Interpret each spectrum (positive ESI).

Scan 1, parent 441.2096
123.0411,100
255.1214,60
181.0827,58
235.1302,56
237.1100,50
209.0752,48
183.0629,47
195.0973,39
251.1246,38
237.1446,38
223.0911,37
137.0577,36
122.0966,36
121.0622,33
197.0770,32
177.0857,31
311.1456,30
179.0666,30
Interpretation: Likely formula C20H34O9 ([M+Na]+, ion C20H34NaO9+). This scan alone may not settle the call. (p = 0.81). RT 7.6 min.
Peaks:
- 255.1214 = C13H19O5+
- 237.1446 = C12H22NaO3+
- 223.0911 = C10H16NaO4+
- 197.0770 = C8H14NaO4+
- 195.0973 = C9H16NaO3+
- 179.0666 = C8H12NaO3+
- 121.0622 = C6H10NaO+

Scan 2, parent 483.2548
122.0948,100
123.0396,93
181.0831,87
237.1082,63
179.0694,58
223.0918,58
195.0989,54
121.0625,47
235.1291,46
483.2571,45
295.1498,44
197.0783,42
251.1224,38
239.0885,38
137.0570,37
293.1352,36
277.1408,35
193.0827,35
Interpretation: Best ion formula, uncertain: C23H40NaO9+. This scan alone may not settle the call. (p = 0.71). RT 7.7 min.
Peaks:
- 483.2571 = C23H40NaO9+ precursor
- 295.1498 = C14H24NaO5+
- 293.1352 = C14H22NaO5+
- 277.1408 = C14H22NaO4+
- 251.1224 = C12H20NaO4+
- 235.1291 = C12H20NaO3+
- 223.0918 = C10H16NaO4+
- 195.0989 = C9H16NaO3+
- 193.0827 = C9H14NaO3+
- 179.0694 = C10H11O3+
- 121.0625 = C6H10NaO+

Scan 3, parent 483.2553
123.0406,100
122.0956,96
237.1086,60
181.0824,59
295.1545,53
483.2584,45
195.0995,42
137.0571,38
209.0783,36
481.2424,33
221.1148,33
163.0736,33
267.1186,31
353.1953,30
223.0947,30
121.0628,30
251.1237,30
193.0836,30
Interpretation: Best ion formula, uncertain: C23H40NaO9+. This scan alone may not settle the call. (p = 0.63). RT 7.4 min.
Peaks:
- 483.2584 = C23H40NaO9+ precursor
- 353.1953 = C19H29O6+
- 295.1545 = C16H23O5+
- 267.1186 = C12H20NaO5+
- 251.1237 = C12H20NaO4+
- 223.0947 = C12H15O4+
- 163.0736 = C10H11O2+
- 121.0628 = C6H10NaO+

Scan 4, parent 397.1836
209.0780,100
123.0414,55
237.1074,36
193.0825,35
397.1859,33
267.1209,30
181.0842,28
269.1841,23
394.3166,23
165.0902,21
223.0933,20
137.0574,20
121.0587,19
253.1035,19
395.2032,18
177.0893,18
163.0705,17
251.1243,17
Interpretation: Likely formula C18H30O8 ([M+Na]+, ion C18H30NaO8+). This scan alone may not settle the call. (p = 0.84). RT 7.4 min.
Peaks:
- 267.1209 = C14H19O5+
- 253.1035 = C11H18NaO5+
- 251.1243 = C12H20NaO4+
- 223.0933 = C10H16NaO4+
- 193.0825 = C9H14NaO3+
- 177.0893 = C11H13O2+
- 165.0902 = C10H13O2+

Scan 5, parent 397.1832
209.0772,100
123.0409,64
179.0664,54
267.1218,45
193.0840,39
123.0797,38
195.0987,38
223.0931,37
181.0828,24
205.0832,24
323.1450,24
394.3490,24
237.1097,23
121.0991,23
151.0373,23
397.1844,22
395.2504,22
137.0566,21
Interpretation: Likely formula C18H30O8 ([M+Na]+, ion C18H30NaO8+). This scan alone may not settle the call. (p = 0.83). RT 7.4 min.
Peaks:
- 397.1844 = C18H30NaO8+ precursor
- 267.1218 = C14H19O5+
- 223.0931 = C10H16NaO4+
- 195.0987 = C9H16NaO3+
- 193.0840 = C11H13O3+
- 179.0664 = C8H12NaO3+
- 151.0373 = C8H7O3+

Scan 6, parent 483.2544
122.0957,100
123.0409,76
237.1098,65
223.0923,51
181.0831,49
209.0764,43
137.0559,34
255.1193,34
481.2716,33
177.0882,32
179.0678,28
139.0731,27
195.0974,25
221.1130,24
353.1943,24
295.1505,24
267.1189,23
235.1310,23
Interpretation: Best ion formula, uncertain: C23H40NaO9+. This scan alone may not settle the call. (p = 0.66). RT 7.6 min.
Peaks:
- 353.1943 = C19H29O6+
- 267.1189 = C12H20NaO5+
- 223.0923 = C10H16NaO4+
- 221.1130 = C11H18NaO3+
- 195.0974 = C9H16NaO3+
- 179.0678 = C8H12NaO3+
- 177.0882 = C9H14NaO2+
- 139.0731 = C6H12NaO2+

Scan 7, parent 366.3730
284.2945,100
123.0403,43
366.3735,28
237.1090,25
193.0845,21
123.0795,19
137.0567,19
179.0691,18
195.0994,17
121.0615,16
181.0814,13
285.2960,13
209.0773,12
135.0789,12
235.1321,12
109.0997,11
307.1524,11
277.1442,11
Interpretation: Best ion formula, uncertain: C24H48NO+. Much of the strong signal is not assigned to this ion. RT 7.3 min.

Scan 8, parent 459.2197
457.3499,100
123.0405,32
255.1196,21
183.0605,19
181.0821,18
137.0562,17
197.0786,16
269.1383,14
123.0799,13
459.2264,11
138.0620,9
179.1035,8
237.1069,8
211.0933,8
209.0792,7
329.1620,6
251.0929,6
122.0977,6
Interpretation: Probably not a sample metabolite as such: magnesium adduct ion, MgC16H38N3O8Cl+. (p = 0.85). RT 7.8 min.

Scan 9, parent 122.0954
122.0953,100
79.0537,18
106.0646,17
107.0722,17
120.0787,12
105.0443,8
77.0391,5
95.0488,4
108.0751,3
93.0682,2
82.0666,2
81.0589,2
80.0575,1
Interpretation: Likely formula C8H11N ([M+H]+, ion C8H12N+). (p = 0.89). RT 7.8 min.
Peaks:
- 122.0953 = C8H12N+ precursor
- 107.0722 = C7H9N+•
- 106.0646 = C7H8N+ (CH4 lost)
- 93.0682 = C7H9+ (CH3N lost)
- 79.0537 = C6H7+ (C2H5N lost)
- 77.0391 = C6H5+ (C2H7N lost)
Structure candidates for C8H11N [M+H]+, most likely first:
- 2,4,6-Trimethylpyridine, Cc1cc(C)nc(C)c1 (0.21)
- 3,5-Xylidine, Cc1cc(C)cc(N)c1 (0.04)
- 2,3-Xylidine, Cc1cccc(N)c1C (0.03)
- 2,4-Dimethylaniline, Cc1ccc(N)c(C)c1 (0.03)
- not listed (0.69)

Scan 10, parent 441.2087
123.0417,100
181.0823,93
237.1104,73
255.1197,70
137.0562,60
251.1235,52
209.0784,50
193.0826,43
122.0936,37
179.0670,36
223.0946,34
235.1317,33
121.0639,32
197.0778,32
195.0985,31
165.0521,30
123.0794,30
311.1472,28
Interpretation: Likely formula C20H34O9 ([M+Na]+, ion C20H34NaO9+). This scan alone may not settle the call. (p = 0.78). RT 7.6 min.
Peaks:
- 251.1235 = C12H20NaO4+
- 235.1317 = C14H19O3+
- 223.0946 = C12H15O4+
- 197.0778 = C8H14NaO4+
- 195.0985 = C9H16NaO3+
- 193.0826 = C9H14NaO3+
- 179.0670 = C8H12NaO3+
- 165.0521 = C7H10NaO3+
- 121.0639 = C8H9O+

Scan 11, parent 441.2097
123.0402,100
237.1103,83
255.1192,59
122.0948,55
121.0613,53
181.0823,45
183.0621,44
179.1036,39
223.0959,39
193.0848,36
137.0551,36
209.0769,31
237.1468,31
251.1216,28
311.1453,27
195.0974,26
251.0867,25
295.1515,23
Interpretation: Best ion formula, uncertain: C20H34NaO9+. This scan alone may not settle the call. (p = 0.79). RT 7.7 min.
Peaks:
- 255.1192 = C11H20NaO5+
- 251.0867 = C11H16NaO5+
- 237.1468 = C14H21O3+
- 223.0959 = C12H15O4+
- 195.0974 = C9H16NaO3+
- 193.0848 = C11H13O3+
- 183.0621 = C7H12NaO4+
- 179.1036 = C9H16NaO2+
- 121.0613 = C6H10NaO+

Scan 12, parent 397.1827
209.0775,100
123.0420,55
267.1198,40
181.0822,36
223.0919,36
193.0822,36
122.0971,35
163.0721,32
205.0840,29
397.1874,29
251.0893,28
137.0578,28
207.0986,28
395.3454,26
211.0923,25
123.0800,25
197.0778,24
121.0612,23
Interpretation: Likely formula C18H30O8 ([M+Na]+, ion C18H30NaO8+). This scan alone may not settle the call. (p = 0.74). RT 7.5 min.
Peaks:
- 251.0893 = C11H16NaO5+
- 223.0919 = C10H16NaO4+
- 211.0923 = C9H16NaO4+
- 207.0986 = C10H16NaO3+
- 205.0840 = C12H13O3+
- 197.0778 = C8H14NaO4+
- 193.0822 = C9H14NaO3+
- 163.0721 = C8H12NaO2+
- 121.0612 = C6H10NaO+

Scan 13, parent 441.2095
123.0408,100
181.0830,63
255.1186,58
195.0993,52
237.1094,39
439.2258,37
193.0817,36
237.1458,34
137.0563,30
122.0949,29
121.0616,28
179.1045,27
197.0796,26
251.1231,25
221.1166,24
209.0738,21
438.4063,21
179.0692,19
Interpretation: Likely formula C20H34O9 ([M+Na]+, ion C20H34NaO9+). This scan alone may not settle the call. (p = 0.74). RT 7.7 min.
Peaks:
- 255.1186 = C11H20NaO5+
- 251.1231 = C12H20NaO4+
- 221.1166 = C13H17O3+
- 197.0796 = C10H13O4+
- 193.0817 = C9H14NaO3+
- 179.0692 = C10H11O3+
- 121.0616 = C6H10NaO+

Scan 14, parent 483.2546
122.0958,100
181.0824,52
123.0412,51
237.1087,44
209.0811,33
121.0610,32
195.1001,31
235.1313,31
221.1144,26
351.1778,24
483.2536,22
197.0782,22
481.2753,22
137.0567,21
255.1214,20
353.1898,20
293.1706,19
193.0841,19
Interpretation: Best ion formula, uncertain: C23H40NaO9+. This scan alone may not settle the call. (p = 0.58). RT 7.7 min.
Peaks:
- 483.2536 = C23H40NaO9+ precursor
- 353.1898 = C17H30NaO6+
- 351.1778 = C17H28NaO6+
- 293.1706 = C15H26NaO4+
- 255.1214 = C13H19O5+
- 235.1313 = C14H19O3+
- 195.1001 = C11H15O3+
- 193.0841 = C11H13O3+
- 121.0610 = C6H10NaO+

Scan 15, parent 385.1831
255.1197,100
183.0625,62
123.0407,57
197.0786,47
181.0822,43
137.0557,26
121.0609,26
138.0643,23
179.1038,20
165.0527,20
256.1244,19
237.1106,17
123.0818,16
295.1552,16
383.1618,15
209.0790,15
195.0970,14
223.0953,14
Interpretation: Best ion formula, uncertain: C17H30NaO8+. (p = 0.60). RT 7.4 min.
Peaks:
- 195.0970 = C9H16NaO3+
- 183.0625 = C7H12NaO4+
- 179.1038 = C9H16NaO2+
- 165.0527 = C9H9O3+
- 121.0609 = C6H10NaO+

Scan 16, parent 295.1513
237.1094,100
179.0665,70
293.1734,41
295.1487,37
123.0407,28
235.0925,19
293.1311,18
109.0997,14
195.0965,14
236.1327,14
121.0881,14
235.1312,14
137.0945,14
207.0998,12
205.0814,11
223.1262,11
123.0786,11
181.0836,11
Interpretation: Best ion formula, uncertain: C14H24NaO5+. This scan alone may not settle the call. (p = 0.73). RT 7.8 min.
Peaks:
- 295.1487 = C14H24NaO5+ precursor
- 235.1312 = C14H19O3+ (H5NaO2 lost)
- 235.0925 = C11H16NaO4+ (C3H8O lost)
- 207.0998 = C12H15O3+ (C2H9NaO2 lost)
- 205.0814 = C10H14NaO3+ (C4H10O2 lost)
- 179.0665 = C8H12NaO3+
- 137.0945 = C9H13O+
- 109.0997 = C8H13+

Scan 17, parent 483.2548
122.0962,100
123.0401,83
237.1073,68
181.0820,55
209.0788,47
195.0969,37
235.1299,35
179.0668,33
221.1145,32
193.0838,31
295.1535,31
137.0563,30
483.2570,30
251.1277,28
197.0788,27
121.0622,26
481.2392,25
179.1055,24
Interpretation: Best ion formula, uncertain: C23H40NaO9+. This scan alone may not settle the call. (p = 0.71). RT 7.6 min.
Peaks:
- 483.2570 = C23H40NaO9+ precursor
- 295.1535 = C16H23O5+
- 251.1277 = C14H19O4+
- 195.0969 = C9H16NaO3+
- 179.1055 = C11H15O2+
- 179.0668 = C8H12NaO3+
- 121.0622 = C6H10NaO+

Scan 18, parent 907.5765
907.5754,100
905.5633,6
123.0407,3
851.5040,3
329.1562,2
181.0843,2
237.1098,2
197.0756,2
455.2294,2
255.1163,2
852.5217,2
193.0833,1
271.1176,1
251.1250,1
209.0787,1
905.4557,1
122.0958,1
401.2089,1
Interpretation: Likely formula C48H84O14 ([M+Na]+, ion C48H84NaO14+). (p = 0.74). RT 7.4 min.
Peaks:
- 907.5754 = C48H84NaO14+ precursor
- 852.5217 = C44H77NaO14+•
- 851.5040 = C44H76NaO14+ (C4H8 lost)
- 271.1176 = C13H19O6+
- 255.1163 = C20H15+
Structure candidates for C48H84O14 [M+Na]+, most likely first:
- Alborixin, CCC1OC(C2(C)CC(C)C(O)(C3(C)CCC(C(O)C4(O)OC(CC5(O)OC(C(C)C(O)CC6OC(C(C)C(=O)O)C(C)CC6C)CCC5C)C(C)CC4C)O3)O2)CCC1(C)O (0.43)
- CCC1OC(C2(C)CC(C)C(O)(C3(C)CCC(C(OC)C4(O)OC(CC5(O)OC(C(C)C(O)CC6CCC(C)C(C(C)C(=O)O)O6)CCC5C)C(C)CC4C)O3)O2)CCC1(C)O (0.15)
- not listed (0.42)

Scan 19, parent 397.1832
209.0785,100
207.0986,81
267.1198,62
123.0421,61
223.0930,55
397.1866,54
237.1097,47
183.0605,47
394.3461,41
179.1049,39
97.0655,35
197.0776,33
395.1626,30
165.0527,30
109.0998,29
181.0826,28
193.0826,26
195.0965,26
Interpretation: Ranked ion formulas (unconfirmed): C18H30NaO8+ 0.08. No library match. RT 7.4 min.

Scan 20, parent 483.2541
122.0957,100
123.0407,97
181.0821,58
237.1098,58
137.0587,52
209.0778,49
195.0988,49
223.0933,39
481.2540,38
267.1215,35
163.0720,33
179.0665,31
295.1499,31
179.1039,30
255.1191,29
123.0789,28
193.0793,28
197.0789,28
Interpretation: Best ion formula, uncertain: C23H40NaO9+. This scan alone may not settle the call. (p = 0.53). RT 7.4 min.
Peaks:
- 295.1499 = C14H24NaO5+
- 267.1215 = C14H19O5+
- 255.1191 = C11H20NaO5+
- 223.0933 = C10H16NaO4+
- 197.0789 = C10H13O4+
- 195.0988 = C9H16NaO3+
- 179.1039 = C9H16NaO2+
- 179.0665 = C8H12NaO3+
- 163.0720 = C8H12NaO2+

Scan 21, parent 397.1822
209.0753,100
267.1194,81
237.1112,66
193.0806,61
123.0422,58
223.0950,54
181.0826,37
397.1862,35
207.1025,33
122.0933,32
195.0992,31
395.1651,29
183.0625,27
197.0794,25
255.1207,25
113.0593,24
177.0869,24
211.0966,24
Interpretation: [M+H]+ of C21H26F2O5; best candidate, uncertain: fluticasone 17beta-carboxylic acid, CC1CC2C3CC(F)C4=CC(=O)C=CC4(C)C3(F)C(O)CC2(C)C1(O)C(=O)O. (p = 0.50). RT 7.6 min.
Peaks:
- 255.1207 = C13H19O5+
- 207.1025 = C9H16FO4+
- 195.0992 = C11H15O3+
- 193.0806 = C12H11F2+
- 113.0593 = C6H9O2+
Structure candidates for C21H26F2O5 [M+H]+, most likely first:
- fluticasone 17beta-carboxylic acid, CC1CC2C3CC(F)C4=CC(=O)C=CC4(C)C3(F)C(O)CC2(C)C1(O)C(=O)O (0.50)
- not listed (0.50)

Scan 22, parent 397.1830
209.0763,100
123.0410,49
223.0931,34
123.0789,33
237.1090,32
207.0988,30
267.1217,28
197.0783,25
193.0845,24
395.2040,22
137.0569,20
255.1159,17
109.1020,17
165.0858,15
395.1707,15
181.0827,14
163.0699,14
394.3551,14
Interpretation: Likely formula C18H30O8 ([M+Na]+, ion C18H30NaO8+). This scan alone may not settle the call. (p = 0.80). RT 7.6 min.
Peaks:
- 267.1217 = C14H19O5+
- 223.0931 = C10H16NaO4+
- 193.0845 = C11H13O3+

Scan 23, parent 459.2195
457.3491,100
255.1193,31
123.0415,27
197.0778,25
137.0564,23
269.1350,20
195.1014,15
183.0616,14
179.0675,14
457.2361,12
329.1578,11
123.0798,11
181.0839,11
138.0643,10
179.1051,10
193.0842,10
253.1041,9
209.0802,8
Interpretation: Probably not a sample metabolite as such: magnesium adduct ion, MgC16H38N3O8Cl+. (p = 0.85). RT 7.7 min.

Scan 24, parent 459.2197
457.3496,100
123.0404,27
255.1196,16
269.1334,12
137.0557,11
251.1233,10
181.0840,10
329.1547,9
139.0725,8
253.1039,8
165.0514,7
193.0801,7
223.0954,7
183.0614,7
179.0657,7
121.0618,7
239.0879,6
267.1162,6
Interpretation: Probably not a sample metabolite as such: magnesium adduct ion, MgC16H38N3O8Cl+. (p = 0.85). RT 7.6 min.

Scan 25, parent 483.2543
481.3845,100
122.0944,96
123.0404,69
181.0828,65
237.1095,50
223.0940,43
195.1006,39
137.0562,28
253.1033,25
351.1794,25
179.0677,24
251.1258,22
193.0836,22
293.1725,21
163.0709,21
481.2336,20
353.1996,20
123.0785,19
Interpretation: Best ion formula, uncertain: C23H40NaO9+. This scan alone may not settle the call. (p = 0.56). RT 7.4 min.
Peaks:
- 253.1033 = C11H18NaO5+
- 195.1006 = C11H15O3+
- 179.0677 = C8H12NaO3+
- 163.0709 = C8H12NaO2+

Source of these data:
Species: Lectera capsici
Instrument: impact HD
Preparation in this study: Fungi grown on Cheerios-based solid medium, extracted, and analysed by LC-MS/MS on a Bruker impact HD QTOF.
Material: fungal culture extract
Medium: Cheerios-based medium
Data set: Metabolomic fungi samples grown on a Cheerios-based medium UPDATED
Repository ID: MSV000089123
